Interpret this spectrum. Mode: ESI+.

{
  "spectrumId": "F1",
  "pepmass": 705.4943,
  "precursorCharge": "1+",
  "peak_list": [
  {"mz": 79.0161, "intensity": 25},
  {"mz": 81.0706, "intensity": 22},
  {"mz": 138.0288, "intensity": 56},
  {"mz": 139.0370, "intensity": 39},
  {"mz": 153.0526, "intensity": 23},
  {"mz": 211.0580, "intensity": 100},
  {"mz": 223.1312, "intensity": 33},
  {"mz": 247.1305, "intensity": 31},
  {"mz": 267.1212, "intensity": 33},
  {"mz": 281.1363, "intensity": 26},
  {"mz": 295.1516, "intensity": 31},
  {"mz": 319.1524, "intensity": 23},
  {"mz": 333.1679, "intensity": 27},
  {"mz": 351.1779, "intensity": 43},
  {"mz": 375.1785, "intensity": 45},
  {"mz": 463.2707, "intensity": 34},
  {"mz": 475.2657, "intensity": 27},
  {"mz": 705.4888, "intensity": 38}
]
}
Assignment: Small ions: 81.0706 C6H9+. tR 8.0 min.

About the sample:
Organism: Euphorbiaceae
Instrument: Q-Exactive Plus
Preparation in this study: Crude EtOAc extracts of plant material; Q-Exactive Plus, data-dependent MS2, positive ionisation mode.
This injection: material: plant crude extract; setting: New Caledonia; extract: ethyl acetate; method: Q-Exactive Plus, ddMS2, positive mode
Study: New Caledonian Euphorbiaceae part1
Repository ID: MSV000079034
